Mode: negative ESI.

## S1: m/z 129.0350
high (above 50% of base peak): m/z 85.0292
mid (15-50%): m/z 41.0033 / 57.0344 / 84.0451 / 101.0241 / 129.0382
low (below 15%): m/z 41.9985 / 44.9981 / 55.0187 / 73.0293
No confident formula. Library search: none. Eluted at 15.0 min. CE 35.

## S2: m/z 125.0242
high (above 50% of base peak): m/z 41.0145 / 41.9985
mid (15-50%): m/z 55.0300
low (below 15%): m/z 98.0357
Low-mass fragments fit 55.0300 C2H3N2-. No confident formula. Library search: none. The spectrum may be mixed. Eluted at 15.0 min. CE 35.

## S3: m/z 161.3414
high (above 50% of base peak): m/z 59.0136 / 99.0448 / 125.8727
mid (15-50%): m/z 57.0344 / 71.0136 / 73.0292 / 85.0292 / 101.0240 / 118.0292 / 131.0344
No confident formula. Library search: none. Eluted at 15.0 min. CE 35.

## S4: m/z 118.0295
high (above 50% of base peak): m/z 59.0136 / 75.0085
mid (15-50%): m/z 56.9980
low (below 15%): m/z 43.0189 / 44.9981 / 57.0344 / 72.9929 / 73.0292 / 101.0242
Ion formula probably C7H4NO-. Another ion of the same compound would help confirm this. Much of the strong signal is not assigned to this ion. Eluted at 15.0 min. CE 35.

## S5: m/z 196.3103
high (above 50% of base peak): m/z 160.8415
Reads as inorganic or metal-containing ion. (p = 0.80). Eluted at 15.0 min. CE 35.

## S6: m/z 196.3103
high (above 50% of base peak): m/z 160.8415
Reads as inorganic or metal-containing ion. (p = 0.80). Eluted at 15.0 min. CE 35.

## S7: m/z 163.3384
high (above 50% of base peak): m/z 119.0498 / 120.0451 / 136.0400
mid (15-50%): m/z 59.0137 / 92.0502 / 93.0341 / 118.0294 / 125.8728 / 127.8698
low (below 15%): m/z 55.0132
No confident formula. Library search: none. Eluted at 15.0 min. CE 35.

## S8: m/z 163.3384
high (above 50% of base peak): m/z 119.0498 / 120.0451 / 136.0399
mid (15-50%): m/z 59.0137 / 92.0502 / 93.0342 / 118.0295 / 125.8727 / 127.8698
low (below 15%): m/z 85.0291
No confident formula. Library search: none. Eluted at 15.0 min. CE 35.

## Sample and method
Instrument: Thermo Orbitrap Exploris 480
Study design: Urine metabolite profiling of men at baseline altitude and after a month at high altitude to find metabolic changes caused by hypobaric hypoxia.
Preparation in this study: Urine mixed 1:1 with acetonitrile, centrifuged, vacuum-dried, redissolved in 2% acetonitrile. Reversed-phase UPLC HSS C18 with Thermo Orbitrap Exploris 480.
Run type: pooled QC
Sample metadata: material: Urine; sample source: Solvent Mixture
Dataset: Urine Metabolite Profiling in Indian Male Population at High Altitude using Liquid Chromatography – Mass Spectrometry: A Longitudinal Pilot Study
